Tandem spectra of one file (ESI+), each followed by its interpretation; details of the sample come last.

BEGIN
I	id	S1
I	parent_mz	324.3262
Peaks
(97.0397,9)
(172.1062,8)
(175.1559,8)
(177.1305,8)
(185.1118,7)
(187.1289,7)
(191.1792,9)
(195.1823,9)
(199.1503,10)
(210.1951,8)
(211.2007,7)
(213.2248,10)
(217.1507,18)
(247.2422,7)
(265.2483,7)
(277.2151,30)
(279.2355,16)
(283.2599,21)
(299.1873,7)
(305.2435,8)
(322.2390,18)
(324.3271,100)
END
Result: Ion formula probably C21H42NO+. A better scan would help confirm this. tR 389 s.

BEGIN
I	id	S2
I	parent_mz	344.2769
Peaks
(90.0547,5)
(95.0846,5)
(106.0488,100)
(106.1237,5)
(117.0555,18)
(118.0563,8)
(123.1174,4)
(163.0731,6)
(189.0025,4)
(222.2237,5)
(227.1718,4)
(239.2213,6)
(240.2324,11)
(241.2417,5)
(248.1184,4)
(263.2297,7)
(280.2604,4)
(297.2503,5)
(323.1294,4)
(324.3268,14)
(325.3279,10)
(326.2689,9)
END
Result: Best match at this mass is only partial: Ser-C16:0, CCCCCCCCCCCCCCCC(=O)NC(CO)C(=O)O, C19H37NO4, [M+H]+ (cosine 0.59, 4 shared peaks). Tentative formulas, best first: C19H38NO4+ 0.92. The first would be C19H37NO4 as [M+H]+. If C19H38NO4+: fragment formulas: 326.2689 C19H36NO3+, 280.2604 C18H34NO+, 240.2324 C15H30NO+, 106.0488 C3H8NO3+, 95.0846 C7H11+, 90.0547 C3H8NO2+. tR 390 s.

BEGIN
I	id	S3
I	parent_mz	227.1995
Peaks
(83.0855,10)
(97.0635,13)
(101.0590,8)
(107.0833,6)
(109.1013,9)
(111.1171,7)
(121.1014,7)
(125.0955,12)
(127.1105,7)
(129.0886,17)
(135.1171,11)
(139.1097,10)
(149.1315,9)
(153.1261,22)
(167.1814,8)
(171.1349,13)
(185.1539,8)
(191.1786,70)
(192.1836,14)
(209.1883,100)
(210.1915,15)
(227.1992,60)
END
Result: [M+H]+ of C14H26O2; a weak lead is delta-Tetradecalactone, CCCCCCCCCC1CCCC(=O)O1 or something close to it. Class: Lactones. (p = 0.51). tR 391 s.
Peaks:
- 227.1992: precursor
- 209.1883: C14H25O+ (loss of H2O)
- 191.1786: C14H23+ (loss of 2 H2O)
- 185.1539: C11H21O2+ (loss of C3H6)
- 153.1261: C10H17O+ (loss of C4H10O)
- 149.1315: C11H17+ (loss of C3H10O2)
- 127.1105: C8H15O+
- 125.0955: C8H13O+
- 121.1014: C9H13+
- 111.1171: C8H15+
- 109.1013: C8H13+
- 101.0590: C5H9O2+
- 97.0635: C6H9O+
- 83.0855: C6H11+
Ranked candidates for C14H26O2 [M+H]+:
- delta-Tetradecalactone, CCCCCCCCCC1CCCC(=O)O1: 0.36
- gamma-Tetradecalactone, CCCCCCCCCCC1CCC(=O)O1: 0.07
- 8-heptyloxocan-2-one, CCCCCCCC1CCCCCC(=O)O1: 0.04
- not listed: 0.53

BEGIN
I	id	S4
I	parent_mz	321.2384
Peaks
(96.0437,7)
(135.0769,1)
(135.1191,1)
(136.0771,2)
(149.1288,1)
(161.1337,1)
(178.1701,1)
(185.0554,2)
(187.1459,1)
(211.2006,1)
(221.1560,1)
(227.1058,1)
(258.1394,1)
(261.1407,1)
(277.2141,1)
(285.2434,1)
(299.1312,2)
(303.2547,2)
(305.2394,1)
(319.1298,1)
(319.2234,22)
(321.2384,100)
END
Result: Ion formula probably C20H33O3+. A better scan would help confirm this. tR 391 s.

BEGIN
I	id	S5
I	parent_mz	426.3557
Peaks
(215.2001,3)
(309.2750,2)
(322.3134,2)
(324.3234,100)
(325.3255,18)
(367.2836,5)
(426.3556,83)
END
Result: Ion formula probably C25H48NO4+. Class: Fatty Acyls. (p = 0.81). tR 391 s.
Peaks:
- 426.3556: precursor
- 367.2836: C22H39O4+ (loss of C3H9N)
- 324.3234: C21H42NO+

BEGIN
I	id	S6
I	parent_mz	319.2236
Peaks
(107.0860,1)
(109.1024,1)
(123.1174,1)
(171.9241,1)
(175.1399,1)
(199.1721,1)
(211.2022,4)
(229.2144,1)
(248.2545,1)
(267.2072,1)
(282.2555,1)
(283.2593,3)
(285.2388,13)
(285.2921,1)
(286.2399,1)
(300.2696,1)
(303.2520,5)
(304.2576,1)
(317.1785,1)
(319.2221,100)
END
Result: Fragments with one fitting formula: 123.1174 C9H15+, 107.0860 C8H11+. tR 393 s.

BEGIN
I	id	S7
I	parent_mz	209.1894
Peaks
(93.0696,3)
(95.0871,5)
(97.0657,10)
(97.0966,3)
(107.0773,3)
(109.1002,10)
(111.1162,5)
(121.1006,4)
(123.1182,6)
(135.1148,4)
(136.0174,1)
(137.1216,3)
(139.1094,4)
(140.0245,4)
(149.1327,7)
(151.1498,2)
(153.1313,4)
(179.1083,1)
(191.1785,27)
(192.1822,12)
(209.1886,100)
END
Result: Composition C14H25O+; not identified further. A better scan would help confirm this. tR 393 s.

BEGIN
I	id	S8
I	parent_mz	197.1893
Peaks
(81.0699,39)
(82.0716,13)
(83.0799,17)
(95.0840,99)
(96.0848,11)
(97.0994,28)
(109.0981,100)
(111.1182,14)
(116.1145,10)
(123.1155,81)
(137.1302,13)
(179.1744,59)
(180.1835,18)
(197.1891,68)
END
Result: Composition C13H25O+; not identified further. A better scan would help confirm this. tR 393 s.

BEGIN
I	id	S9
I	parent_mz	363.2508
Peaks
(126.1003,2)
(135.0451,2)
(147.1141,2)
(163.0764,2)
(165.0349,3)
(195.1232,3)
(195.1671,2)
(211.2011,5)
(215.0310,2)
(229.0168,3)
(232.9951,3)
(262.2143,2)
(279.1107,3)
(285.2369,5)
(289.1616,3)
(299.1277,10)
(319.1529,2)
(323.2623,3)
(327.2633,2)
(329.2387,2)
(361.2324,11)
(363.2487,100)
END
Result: Ion formula probably C20H36NaO4+. A better scan would help confirm this. tR 395 s.

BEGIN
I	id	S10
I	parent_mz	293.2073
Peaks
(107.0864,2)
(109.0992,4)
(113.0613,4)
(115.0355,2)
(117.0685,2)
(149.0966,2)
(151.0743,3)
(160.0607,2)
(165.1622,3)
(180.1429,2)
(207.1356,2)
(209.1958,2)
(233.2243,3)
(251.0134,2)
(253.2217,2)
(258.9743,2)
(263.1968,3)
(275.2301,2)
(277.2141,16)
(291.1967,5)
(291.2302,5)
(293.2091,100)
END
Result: Composition C16H30NaO3+; not identified further. Another ion of the same compound would help confirm this. tR 396 s.

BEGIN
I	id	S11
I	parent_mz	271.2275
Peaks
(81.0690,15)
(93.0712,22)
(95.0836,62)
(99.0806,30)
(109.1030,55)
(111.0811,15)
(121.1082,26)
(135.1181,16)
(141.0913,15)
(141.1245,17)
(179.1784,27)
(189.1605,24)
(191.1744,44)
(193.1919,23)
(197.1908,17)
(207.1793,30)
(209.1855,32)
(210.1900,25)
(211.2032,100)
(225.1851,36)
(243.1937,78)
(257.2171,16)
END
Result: Mass differences fit C2H6O to 225.1851. Fragments with one fitting formula: 141.0913 C8H13O2+, 111.0811 C7H11O+, 99.0806 C6H11O+, 81.0690 C6H9+. tR 397 s.

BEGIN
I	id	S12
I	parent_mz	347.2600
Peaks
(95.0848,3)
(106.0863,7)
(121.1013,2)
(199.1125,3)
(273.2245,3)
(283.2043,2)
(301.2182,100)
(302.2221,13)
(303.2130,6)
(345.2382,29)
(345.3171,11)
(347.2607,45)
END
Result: Tentative formulas, best first: C19H39O3S+ 0.11. Mass differences fit C2H6O to 301.2182. Fragments with one fitting formula: 106.0863 C4H12NO2+. tR 398 s.

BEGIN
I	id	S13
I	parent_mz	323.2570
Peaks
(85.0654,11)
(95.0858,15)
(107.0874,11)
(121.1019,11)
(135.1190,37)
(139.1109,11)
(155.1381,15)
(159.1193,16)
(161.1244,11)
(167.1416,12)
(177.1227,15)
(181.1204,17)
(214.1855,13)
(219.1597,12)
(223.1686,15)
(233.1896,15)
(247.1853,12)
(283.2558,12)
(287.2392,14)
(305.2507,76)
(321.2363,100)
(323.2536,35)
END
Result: Composition C20H35O3+; not identified further. tR 398 s.

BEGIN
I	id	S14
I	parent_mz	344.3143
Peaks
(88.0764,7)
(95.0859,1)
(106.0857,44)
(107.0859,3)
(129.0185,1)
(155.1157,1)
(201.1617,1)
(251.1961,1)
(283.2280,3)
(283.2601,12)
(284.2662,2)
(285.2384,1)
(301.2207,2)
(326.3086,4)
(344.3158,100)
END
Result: Likely formula C20H41NO3 ([M+H]+, ion C20H42NO3+). A better scan would help confirm this. (p = 0.77). tR 400 s.
Peaks:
- 344.3158: precursor
- 283.2601: C18H35O2+ (loss of C2H7NO)
- 107.0859: C8H11+
- 106.0857: C4H12NO2+
- 88.0764: C4H10NO+
Ranked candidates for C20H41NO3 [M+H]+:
- N,N-bis(2-hydroxyethyl)hexadecanamide, CCCCCCCCCCCCCCCC(=O)N(CCO)CCO: 0.12
- not listed: 0.88

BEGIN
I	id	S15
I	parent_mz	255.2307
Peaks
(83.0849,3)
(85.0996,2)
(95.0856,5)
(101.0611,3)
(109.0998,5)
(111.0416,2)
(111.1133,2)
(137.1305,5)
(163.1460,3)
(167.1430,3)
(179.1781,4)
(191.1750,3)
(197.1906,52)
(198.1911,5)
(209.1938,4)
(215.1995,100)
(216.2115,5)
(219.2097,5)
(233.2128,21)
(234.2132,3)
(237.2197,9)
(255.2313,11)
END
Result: Likely formula C16H30O2 ([M+H]+, ion C16H31O2+). A better scan would help confirm this. (p = 0.71). tR 400 s.
Peaks:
- 255.2313: precursor
- 237.2197: C16H29O+ (loss of H2O)
- 219.2097: C16H27+ (loss of 2 H2O)
- 215.1995: C13H27O2+ (loss of C3H4)
- 179.1781: C13H23+ (loss of C3H8O2)
- 109.0998: C8H13+
- 95.0856: C7H11+

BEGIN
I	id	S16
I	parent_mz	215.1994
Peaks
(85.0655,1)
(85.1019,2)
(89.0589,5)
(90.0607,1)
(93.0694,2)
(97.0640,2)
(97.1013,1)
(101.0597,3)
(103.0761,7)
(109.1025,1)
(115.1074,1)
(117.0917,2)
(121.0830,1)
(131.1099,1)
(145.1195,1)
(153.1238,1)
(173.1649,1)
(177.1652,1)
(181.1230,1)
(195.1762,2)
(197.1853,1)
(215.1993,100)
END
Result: Likely formula C13H26O2 ([M+H]+, ion C13H27O2+). tR 401 s.

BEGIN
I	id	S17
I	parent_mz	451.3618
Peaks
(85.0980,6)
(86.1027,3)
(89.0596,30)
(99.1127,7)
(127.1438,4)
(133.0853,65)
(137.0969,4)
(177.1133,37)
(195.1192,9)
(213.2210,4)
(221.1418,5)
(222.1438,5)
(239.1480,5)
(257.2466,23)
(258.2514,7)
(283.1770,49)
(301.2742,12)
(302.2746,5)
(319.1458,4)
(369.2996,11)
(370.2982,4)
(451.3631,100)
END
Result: Likely formula C24H50O7 ([M+H]+, ion C24H51O7+). Class: Organooxygen compounds. A better scan would help confirm this. (p = 0.92). tR 402 s.
Peaks:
- 451.3631: precursor
- 369.2996: C22H41O4+ (loss of C2H10O3)
- 301.2742: C18H37O3+
- 257.2466: C16H33O2+
- 239.1480: C10H23O6+
- 213.2210: C14H29O+
Ranked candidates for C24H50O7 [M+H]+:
- Hexaethylene glycol monododecyl ether, CCCCCCCCCCCCOCCOCCOCCOCCOCCOCCO: 0.30
- not listed: 0.70

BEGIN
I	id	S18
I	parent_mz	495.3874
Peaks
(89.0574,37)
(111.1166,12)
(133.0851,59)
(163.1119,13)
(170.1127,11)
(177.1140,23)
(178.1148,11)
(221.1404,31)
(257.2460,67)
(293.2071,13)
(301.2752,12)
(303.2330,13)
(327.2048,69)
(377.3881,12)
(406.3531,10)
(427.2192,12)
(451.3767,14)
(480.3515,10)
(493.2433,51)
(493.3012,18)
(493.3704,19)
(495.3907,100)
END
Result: Likely formula C26H54O8 ([M+H]+, ion C26H55O8+). tR 402 s.

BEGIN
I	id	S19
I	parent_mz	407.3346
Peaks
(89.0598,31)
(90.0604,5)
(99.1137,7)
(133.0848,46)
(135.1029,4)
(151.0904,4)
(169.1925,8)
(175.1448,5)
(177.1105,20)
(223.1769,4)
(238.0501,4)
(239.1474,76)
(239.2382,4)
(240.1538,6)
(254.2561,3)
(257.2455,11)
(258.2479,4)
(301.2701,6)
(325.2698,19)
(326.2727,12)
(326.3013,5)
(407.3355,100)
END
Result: [M+H]+ of C22H46O6; a weak lead is Laureth-5, CCCCCCCCCCCCOCCOCCOCCOCCOCCO or something close to it. Class: Organooxygen compounds. (p = 0.63). tR 403 s.
Peaks:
- 407.3355: precursor
- 325.2698: C20H37O3+ (loss of C2H10O3)
- 301.2701: C18H37O3+
- 257.2455: C16H33O2+
- 239.1474: C10H23O6+
Ranked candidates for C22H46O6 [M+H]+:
- Laureth-5, CCCCCCCCCCCCOCCOCCOCCOCCOCCO: 0.63
- CCCCCCCCCC(C)COCCOCCOCCOCCOCCO: 0.04
- CCCCCCCC(C)CCCOCCOCCOCCOCCOCCO: 0.03
- CCCCCCCCC(C)CCOCCOCCOCCOCCOCCO: 0.03
- CCCCCCC(C)CCCCOCCOCCOCCOCCOCCO: 0.03
- not listed: 0.24

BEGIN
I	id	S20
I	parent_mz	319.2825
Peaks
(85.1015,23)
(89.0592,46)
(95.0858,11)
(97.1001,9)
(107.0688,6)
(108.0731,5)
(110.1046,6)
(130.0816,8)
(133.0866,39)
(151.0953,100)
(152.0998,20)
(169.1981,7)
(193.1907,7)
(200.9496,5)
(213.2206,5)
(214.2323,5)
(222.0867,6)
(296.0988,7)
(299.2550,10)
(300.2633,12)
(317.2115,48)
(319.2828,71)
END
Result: Likely formula C18H38O4 ([M+H]+, ion C18H39O4+). A better scan would help confirm this. (p = 0.74). tR 403 s.
Peaks:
- 319.2828: precursor
- 213.2206: C14H29O+
- 151.0953: C6H15O4+
- 107.0688: C4H11O3+
- 97.1001: C7H13+
- 95.0858: C7H11+
- 85.1015: C6H13+

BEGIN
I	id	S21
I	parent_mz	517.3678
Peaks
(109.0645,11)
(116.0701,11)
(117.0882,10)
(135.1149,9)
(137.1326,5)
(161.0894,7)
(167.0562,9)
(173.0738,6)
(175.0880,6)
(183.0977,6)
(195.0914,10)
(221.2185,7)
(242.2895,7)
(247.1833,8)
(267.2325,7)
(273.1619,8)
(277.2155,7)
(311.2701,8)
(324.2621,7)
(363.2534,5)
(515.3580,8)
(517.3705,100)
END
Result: Composition C26H54NaO8+; not identified further. Another ion of the same compound would help confirm this. tR 403 s.

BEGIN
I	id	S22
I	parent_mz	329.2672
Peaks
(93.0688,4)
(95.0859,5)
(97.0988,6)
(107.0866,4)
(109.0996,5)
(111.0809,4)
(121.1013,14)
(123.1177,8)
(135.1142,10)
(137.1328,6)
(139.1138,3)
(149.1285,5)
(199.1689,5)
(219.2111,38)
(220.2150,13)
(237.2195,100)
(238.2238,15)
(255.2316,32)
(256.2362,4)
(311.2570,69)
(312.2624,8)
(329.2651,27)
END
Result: Likely the lipid MG 16:1 (C19H36O4, [M+H]+). (p = 0.77). tR 404 s.
Peaks:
- 329.2651: precursor
- 311.2570: C19H35O3+ (loss of H2O)
- 255.2316: C16H31O2+ (loss of C3H6O2)
- 237.2195: C16H29O+ (loss of C3H8O3)
- 219.2111: C16H27+
- 199.1689: C12H23O2+
- 137.1328: C10H17+
- 121.1013: C9H13+
- 111.0809: C7H11O+
- 109.0996: C8H13+
- 95.0859: C7H11+

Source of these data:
Species: Homo sapiens
Mass spectrometer: maXis
Preparation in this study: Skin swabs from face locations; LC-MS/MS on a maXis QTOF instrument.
Treatment: Colgate facial cleanser
Material: facial skin swab
Time: day 14, 88 hours after use
Data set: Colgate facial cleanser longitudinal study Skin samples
Tags: Facial cleanser, skin, temporal
Accession: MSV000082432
